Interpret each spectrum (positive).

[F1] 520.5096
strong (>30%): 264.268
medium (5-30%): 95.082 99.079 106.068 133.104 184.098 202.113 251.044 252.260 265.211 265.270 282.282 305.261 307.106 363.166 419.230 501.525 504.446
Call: Ion formula C34H66NO2+; adduct and structure open. RT 7.3 min.

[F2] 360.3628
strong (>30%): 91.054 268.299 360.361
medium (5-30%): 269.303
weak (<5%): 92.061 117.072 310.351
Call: [M]+ of C25H46N; probably Cetalkonium, CCCCCCCCCCCCCCCC[N+](C)(C)Cc1ccccc1 or a near isomer. Likely class: Benzene and substituted derivatives. This scan alone may not settle the call. RT 5.1 min.
Possible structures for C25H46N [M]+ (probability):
Cetalkonium, CCCCCCCCCCCCCCCC[N+](C)(C)Cc1ccccc1 (0.39)
not listed (0.61)

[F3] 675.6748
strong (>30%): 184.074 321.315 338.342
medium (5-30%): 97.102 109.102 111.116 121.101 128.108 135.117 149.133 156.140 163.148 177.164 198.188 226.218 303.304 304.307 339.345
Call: The ion at 338.342 would be the monomer if this is a proton-bound dimer. Fragments with one fitting formula: 163.148 C12H19+, 156.140 C9H18NO+, 149.133 C11H17+, 135.117 C10H15+, 128.108 C7H14NO+, 121.101 C9H13+, 111.116 C8H15+, 97.102 C7H13+. No formula scored well. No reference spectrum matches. RT 6.9 min.

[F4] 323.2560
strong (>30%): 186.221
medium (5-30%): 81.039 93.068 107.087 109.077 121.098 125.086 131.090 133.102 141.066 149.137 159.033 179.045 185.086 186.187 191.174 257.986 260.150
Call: Best ion formula, uncertain: C18H36NaO3+. Another ion of the same compound would help confirm this. Some main peaks are unassigned, so the spectrum may be mixed. RT 4.5 min.

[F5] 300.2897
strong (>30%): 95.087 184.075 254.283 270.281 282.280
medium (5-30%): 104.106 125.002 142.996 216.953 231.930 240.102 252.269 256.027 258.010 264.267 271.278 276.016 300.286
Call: Precursor loses H2O to 282.280, CH2O to 270.281. Tentative formulas, best first: C18H38NO2+ 0.82. The first would be C18H37NO2 as [M+H]+. Under C18H38NO2+: assigned ions: 282.280 C18H36NO+, 270.281 C17H36NO+. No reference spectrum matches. RT 3.8 min.

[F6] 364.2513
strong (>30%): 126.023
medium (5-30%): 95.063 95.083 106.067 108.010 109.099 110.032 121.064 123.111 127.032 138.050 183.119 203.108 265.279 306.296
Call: Fragment formulas: 126.023 C2H8NO3S+, 108.010 C2H6NO2S+, 106.067 C4H12NS+. [M+H]+ of C18H37NO4S; probably Tau-C16:0, CCCCCCCCCCCCCCCC(=O)NCCS(=O)(=O)O or a near isomer. Likely class: Fatty Acyls. RT 3.7 min.
Possible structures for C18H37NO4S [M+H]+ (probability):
Tau-C16:0, CCCCCCCCCCCCCCCC(=O)NCCS(=O)(=O)O (0.50)
not listed (0.50)

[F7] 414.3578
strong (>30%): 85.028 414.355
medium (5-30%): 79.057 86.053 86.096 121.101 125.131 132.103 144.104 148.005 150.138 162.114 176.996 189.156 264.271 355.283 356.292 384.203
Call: Precursor loses C3H9N to 355.283. Main product ions: 132.103 C6H14NO2+, 85.028 C4H5O2+. Best ion formula, uncertain: C24H48NO4+. RT 4.6 min.

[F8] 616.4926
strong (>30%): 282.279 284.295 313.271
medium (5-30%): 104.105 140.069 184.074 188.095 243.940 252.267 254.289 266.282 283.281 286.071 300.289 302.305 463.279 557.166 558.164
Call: Fragment formulas: 313.271 C19H37O3+, 284.295 C18H38NO+, 282.279 C18H36NO+. Best ion formula, uncertain: C38H66NO5+. RT 3.4 min.

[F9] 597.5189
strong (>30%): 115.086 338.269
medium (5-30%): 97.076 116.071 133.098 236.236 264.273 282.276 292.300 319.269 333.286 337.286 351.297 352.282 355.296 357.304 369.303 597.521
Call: Main product ions: 355.296 C20H39N2O3+, 338.269 C20H36NO3+, 115.086 C5H11N2O+. Likely formula C35H68N2O5 ([M+H]+, ion C35H69N2O5+). Likely class: Carboxylic acids and derivatives. RT 7.2 min.
Possible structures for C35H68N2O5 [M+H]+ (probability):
CCCCCCCCCCCCCCC(=O)OC(CCCCCCC)CCCCCCC(=O)NC(CCCN)C(=O)O (0.05)
CCCCCCCCCCCCC(CC(=O)NC(CCCN)C(=O)O)OC(=O)CCCCCCCCCCCC(C)C (in silico) (0.05)
CC(C)CCCCCCCCCCCC(=O)OC(CCCCCCCCCC(C)C)CC(=O)NC(CCCN)C(=O)O (in silico) (0.03)
not listed (0.87)

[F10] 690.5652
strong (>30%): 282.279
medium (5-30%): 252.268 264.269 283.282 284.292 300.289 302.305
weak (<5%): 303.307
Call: Tentative formulas, best first: C42H76NO6+ 0.72. Under C42H76NO6+: fragment formulas: 302.305 C18H40NO2+, 300.289 C18H38NO2+, 282.279 C18H36NO+, 252.268 C17H34N+. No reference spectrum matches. RT 3.3 min.

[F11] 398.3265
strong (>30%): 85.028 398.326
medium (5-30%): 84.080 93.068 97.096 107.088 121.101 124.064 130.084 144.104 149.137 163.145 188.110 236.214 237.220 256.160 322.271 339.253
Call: Precursor loses C3H9N to 339.253. Ion formula C23H44NO4+; adduct and structure open. Likely class: Fatty Acyls. This scan alone may not settle the call. RT 3.7 min.

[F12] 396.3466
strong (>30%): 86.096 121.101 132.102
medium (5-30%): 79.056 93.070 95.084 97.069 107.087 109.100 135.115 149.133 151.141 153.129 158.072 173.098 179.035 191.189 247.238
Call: Main product ions: 132.102 C6H14NO2+, 86.096 C5H12N+. A weak lead: FA 18:1 amide of leucine, C24H45NO3, [M+H]+. RT 6.1 min.

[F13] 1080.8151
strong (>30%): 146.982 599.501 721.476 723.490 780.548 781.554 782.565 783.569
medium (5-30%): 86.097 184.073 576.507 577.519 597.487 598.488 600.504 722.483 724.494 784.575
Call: Fragments with one fitting formula: 86.097 C5H12N+. No formula scored well. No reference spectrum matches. RT 4.7 min.

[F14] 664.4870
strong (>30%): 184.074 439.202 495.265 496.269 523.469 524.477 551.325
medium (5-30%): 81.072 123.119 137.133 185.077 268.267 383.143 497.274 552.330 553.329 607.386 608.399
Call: Precursor loses C2H8NO4P to 523.469. Main product ions: 523.469 C33H63O4+, 184.074 C5H15NO4P+, 137.133 C10H17+. Ion formula C35H71NO8P+; adduct and structure open. Some main peaks are unassigned, so the spectrum may be mixed. RT 6.8 min.

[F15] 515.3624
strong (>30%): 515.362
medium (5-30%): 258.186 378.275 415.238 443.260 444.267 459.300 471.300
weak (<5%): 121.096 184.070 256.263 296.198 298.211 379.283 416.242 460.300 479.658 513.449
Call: Precursor loses C4H8 to 459.300. Fragments with one fitting formula: 121.096 C4H13N2O2+. No formula scored well. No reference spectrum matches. RT 6.0 min.

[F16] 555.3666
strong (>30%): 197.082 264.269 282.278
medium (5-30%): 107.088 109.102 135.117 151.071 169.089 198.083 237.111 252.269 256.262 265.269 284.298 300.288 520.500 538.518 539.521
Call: Best ion formula, uncertain: C34H51O6+. Another ion of the same compound would help confirm this. Some main peaks are unassigned, so the spectrum may be mixed. RT 6.5 min.

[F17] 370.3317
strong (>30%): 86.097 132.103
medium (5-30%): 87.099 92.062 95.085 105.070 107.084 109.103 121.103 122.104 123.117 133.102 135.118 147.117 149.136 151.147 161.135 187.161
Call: Peaks explained: 147.117 C11H15+, 86.097 C5H12N+. Ion formula C22H44NO3+; adduct and structure open. RT 6.0 min.

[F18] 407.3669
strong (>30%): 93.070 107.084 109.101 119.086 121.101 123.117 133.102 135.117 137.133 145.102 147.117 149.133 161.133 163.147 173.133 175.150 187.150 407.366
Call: Main product ions: 187.150 C14H19+, 149.133 C11H17+, 147.117 C11H15+, 145.102 C11H13+, 133.102 C10H13+, 109.101 C8H13+. Best ion formula, uncertain: C30H47+. RT 6.5 min.

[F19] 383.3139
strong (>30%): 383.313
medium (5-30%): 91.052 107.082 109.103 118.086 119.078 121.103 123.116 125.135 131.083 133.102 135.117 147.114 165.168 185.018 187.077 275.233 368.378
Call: Main product ions: 135.117 C10H15+, 133.102 C10H13+, 123.116 C9H15+. Best ion formula, uncertain: C23H43O4+. RT 5.9 min.

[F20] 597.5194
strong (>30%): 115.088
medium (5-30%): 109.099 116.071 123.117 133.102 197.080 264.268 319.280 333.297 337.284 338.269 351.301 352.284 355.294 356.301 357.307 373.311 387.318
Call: Fragment formulas: 338.269 C20H36NO3+, 115.088 C5H11N2O+. Likely formula C35H68N2O5 ([M+H]+, ion C35H69N2O5+). RT 6.7 min.
Possible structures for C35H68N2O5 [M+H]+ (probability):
CCCCCCCCCCCCC(CC(=O)NC(CCCN)C(=O)O)OC(=O)CCCCCCCCCCCC(C)C (in silico) (0.08)
CCCCCCCCCCCCCCC(=O)OC(CCCCCCC)CCCCCCC(=O)NC(CCCN)C(=O)O (0.07)
NAOrn 14:0/16:0, CCCCCCCCCCCCCC(=O)OC(CCCCCCCC)CCCCCCC(=O)NC(CCCN)C(=O)O (0.06)
CCCCCCCCCCCCCC(=O)OC(CCCCCCCCCCCCC)CC(=O)NC(CCCN)C(=O)O (in silico) (0.03)
not listed (0.76)

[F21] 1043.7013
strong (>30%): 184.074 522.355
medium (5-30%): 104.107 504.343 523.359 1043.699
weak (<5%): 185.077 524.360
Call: Ion formula C52H105N2O14P2+; adduct and structure open. Some main peaks are unassigned, so the spectrum may be mixed. RT 3.7 min.

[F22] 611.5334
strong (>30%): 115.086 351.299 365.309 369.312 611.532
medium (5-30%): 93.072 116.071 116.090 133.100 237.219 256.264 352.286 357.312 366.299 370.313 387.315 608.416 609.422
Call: Fragment formulas: 369.312 C21H41N2O3+, 351.299 C21H39N2O2+, 115.086 C5H11N2O+. [M+H]+ of C36H70N2O5; a weak lead is CCCCCCCCCCCCCC(=O)OC(CCCCCCCC)CCCCCCCC(=O)NC(CCCN)C(=O)O or something close to it. Likely class: Carboxylic acids and derivatives. RT 6.9 min.
Possible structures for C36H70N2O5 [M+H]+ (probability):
CCCCCCCCCCCCCC(=O)OC(CCCCCCCC)CCCCCCCC(=O)NC(CCCN)C(=O)O (0.34)
NAOrn 15:0/16:0, CCCCCCCCCCCCCCC(=O)OC(CCCCCCCC)CCCCCCC(=O)NC(CCCN)C(=O)O (0.21)
(3-(tetradecanoyloxy)hexadecanoyl)lysine, CCCCCCCCCCCCCC(=O)OC(CCCCCCCCCCCCC)CC(=O)NC(CCCCN)C(=O)O (0.06)
5-amino-2-(9-decanoyloxyhenicosanoylamino)pentanoic acid, CCCCCCCCCCCCC(CCCCCCCC(=O)NC(CCCN)C(=O)O)OC(=O)CCCCCCCCC (0.05)
5-amino-2-(9-undecanoyloxyicosanoylamino)pentanoic acid, CCCCCCCCCCCC(CCCCCCCC(=O)NC(CCCN)C(=O)O)OC(=O)CCCCCCCCCC (0.04)
not listed (0.30)

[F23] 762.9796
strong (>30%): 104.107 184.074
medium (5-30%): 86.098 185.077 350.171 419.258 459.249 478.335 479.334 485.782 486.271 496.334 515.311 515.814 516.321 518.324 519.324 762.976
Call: Fragments with one fitting formula: 104.107 C5H14NO+, 86.098 C5H12N+. Often a marker: 104.107 (choline); isomers are possible. No formula scored well. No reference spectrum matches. RT 3.6 min.

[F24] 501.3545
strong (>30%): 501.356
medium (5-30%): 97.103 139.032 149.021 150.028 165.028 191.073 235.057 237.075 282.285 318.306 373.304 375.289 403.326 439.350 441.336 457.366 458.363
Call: Precursor loses CO2 to 457.366, C2H4O2 to 441.336. No formula scored well. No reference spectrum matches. RT 7.0 min.

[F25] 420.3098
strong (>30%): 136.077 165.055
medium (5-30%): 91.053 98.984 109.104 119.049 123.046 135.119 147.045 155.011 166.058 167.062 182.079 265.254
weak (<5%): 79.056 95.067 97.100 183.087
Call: [M+H]+ of C25H41NO4; probably Tyr-C16:0, CCCCCCCCCCCCCCCC(=O)NC(Cc1ccc(O)cc1)C(=O)O or a near isomer. Likely class: Carboxylic acids and derivatives. RT 4.9 min.
Possible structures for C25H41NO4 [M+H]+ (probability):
Tyr-C16:0, CCCCCCCCCCCCCCCC(=O)NC(Cc1ccc(O)cc1)C(=O)O (0.45)
ethyl 3-(4-hydroxyphenyl)-2-(tetradecanoylamino)propanoate, CCCCCCCCCCCCCC(=O)NC(Cc1ccc(O)cc1)C(=O)OCC (0.04)
not listed (0.51)

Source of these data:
Source: Mus musculus
Acquired on: impact
Material: feces
Genotype: ApoE knockout
Data set: ApoE-Knockout Mice Hypoxia Antibiotics
Repository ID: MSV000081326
